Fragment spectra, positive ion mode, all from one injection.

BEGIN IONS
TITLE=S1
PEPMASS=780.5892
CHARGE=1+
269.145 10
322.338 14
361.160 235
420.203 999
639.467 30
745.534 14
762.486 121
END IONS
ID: Ion formula probably C45H83NO7P+. Eluted at 1384 s.

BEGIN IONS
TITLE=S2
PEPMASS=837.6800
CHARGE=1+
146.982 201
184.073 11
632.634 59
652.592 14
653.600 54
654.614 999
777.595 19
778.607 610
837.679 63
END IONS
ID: Probably SM 42:1;O2, C47H95N2O6P, as [M+Na]+. Estimated probability 0.87. Eluted at 1414 s.
Annotated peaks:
  837.679 C47H95N2NaO6P+ (precursor)
  778.607 C44H86NNaO6P+ loss of C3H9N
  654.614 C42H81NNaO2+
  632.634 C42H82NO2+
  146.982 C2H5NaO4P+

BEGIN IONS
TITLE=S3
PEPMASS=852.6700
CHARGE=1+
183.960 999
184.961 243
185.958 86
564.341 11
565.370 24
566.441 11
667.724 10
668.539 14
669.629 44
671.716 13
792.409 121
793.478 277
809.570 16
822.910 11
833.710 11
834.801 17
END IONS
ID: Ion formula probably C50H93NO7P+. The selected precursor is its M+2 isotope peak. Eluted at 1376 s.

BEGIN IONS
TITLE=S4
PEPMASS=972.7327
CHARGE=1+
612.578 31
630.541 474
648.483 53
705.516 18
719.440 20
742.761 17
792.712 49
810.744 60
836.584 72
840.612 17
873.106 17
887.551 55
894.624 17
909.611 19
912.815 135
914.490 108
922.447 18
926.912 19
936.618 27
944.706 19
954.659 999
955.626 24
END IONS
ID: Ion formula probably C54H102NO13+. This scan alone may not settle the call. Much of the strong signal is not assigned to this ion. Eluted at 1382 s.

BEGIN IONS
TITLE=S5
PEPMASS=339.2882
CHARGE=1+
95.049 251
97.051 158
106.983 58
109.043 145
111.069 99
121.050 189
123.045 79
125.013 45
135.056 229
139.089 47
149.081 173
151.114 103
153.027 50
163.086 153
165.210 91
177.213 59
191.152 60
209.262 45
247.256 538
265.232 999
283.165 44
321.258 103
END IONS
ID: The ion is C21H39O3+. This scan alone may not settle the call. Much of the strong signal is not assigned to this ion. Eluted at 1400 s.

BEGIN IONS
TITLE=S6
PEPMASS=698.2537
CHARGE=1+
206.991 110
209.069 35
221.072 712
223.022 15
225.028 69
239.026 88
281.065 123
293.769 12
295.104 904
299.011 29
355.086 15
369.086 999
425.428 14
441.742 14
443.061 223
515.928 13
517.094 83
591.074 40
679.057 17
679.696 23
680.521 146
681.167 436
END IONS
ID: Reads as siloxane background ion. This scan alone may not settle the call. Estimated probability 0.93. Eluted at 1383 s.

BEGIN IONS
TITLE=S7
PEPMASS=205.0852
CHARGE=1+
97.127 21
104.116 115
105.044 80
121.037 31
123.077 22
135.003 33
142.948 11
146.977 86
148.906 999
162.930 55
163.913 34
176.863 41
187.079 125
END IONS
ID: Ion formula probably C12H13O3+. This scan alone may not settle the call. Much of the strong signal is not assigned to this ion. Eluted at 1373 s.

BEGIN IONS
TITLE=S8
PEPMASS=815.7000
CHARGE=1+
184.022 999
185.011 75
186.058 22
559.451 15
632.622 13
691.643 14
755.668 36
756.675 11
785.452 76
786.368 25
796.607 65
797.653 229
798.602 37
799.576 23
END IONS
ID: Ion formula probably C47H96N2O6P+. This scan alone may not settle the call. Much of the strong signal is not assigned to this ion. Eluted at 1425 s.

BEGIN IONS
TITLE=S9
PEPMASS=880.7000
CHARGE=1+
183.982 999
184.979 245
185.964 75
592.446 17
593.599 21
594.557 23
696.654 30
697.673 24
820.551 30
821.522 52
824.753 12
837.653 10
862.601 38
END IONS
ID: Ion formula probably C52H97NO7P+. The selected precursor is its M+2 isotope peak. Eluted at 1433 s.

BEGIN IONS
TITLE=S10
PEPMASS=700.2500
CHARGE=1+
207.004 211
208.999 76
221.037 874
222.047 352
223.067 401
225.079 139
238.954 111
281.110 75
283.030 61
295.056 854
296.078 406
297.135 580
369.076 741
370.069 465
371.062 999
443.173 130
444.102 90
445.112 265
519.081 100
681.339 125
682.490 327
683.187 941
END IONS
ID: Reads as siloxane background ion. This scan alone may not settle the call. Estimated probability 0.93. Eluted at 1384 s.

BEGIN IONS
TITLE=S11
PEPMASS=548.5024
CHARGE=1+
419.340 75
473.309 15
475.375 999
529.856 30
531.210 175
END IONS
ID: The ion is C35H66NO3+. This scan alone may not settle the call. Much of the strong signal is not assigned to this ion. Eluted at 1396 s.

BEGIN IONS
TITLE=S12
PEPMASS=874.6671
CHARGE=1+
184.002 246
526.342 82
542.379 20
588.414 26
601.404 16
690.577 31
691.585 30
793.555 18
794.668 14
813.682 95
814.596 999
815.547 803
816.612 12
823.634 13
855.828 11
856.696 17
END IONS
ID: Ion formula probably C52H93NO7P+. This scan alone may not settle the call. Much of the strong signal is not assigned to this ion. Eluted at 1373 s.

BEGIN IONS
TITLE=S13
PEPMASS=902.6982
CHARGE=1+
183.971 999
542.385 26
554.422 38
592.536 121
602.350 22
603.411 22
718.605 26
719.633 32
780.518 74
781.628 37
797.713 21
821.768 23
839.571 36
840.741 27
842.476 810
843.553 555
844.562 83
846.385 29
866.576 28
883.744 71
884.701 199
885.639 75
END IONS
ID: Ion formula probably C54H97NO7P+. This scan alone may not settle the call. Much of the strong signal is not assigned to this ion. Eluted at 1417 s.

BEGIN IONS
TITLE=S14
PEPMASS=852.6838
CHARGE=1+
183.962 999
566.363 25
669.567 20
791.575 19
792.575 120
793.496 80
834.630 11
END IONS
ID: The ion is C50H95NO7P+. This scan alone may not settle the call. Much of the strong signal is not assigned to this ion. Eluted at 1435 s.

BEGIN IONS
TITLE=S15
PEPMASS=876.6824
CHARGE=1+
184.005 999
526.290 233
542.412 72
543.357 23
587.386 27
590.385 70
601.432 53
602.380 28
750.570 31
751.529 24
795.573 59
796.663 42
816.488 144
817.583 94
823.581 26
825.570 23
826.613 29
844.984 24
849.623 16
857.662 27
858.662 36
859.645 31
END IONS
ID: Ion formula probably C52H95NO7P+. This scan alone may not settle the call. Eluted at 1423 s.

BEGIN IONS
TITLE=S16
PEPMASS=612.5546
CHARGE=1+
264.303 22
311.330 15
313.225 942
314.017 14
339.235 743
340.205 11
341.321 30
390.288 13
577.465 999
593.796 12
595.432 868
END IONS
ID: The ion is C37H74NO5+. This scan alone may not settle the call. Much of the strong signal is not assigned to this ion. Eluted at 1395 s.

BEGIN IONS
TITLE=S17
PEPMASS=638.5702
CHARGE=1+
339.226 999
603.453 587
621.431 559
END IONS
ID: The ion is C39H76NO5+. This scan alone may not settle the call. Much of the strong signal is not assigned to this ion. Eluted at 1399 s.

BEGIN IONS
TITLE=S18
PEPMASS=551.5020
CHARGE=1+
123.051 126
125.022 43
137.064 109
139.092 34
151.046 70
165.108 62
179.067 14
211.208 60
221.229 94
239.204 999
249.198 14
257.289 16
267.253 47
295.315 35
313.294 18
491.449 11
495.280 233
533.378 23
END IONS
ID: The ion is C35H67O4+. This scan alone may not settle the call. Much of the strong signal is not assigned to this ion. Eluted at 1386 s.

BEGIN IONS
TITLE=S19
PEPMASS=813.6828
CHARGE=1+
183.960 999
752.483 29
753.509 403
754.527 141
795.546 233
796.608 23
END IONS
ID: Ion formula probably C47H94N2O6P+. This scan alone may not settle the call. Much of the strong signal is not assigned to this ion. Eluted at 1416 s.

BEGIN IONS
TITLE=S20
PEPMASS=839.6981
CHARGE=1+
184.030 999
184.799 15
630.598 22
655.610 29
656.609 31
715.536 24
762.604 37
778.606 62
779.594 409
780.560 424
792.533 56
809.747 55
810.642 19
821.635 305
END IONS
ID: Ion formula probably C49H96N2O6P+. This scan alone may not settle the call. Much of the strong signal is not assigned to this ion. Eluted at 1402 s.

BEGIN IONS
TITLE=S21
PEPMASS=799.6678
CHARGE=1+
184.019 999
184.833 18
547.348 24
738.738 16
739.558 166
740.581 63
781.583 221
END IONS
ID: Ion formula probably C46H92N2O6P+. This scan alone may not settle the call. Eluted at 1386 s.

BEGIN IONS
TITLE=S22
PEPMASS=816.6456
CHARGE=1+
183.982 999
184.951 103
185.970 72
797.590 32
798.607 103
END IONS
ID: Ion formula probably C46H91NO8P+. Much of the strong signal is not assigned to this ion. Eluted at 1387 s.

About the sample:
Mass spectrometer: LTQ Velos ETD
Study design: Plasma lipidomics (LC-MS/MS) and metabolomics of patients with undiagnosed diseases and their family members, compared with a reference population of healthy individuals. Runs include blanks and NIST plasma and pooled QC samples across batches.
Run type: pooled QC
Method: LC-MS/MS lipidomics, positive mode
Dataset: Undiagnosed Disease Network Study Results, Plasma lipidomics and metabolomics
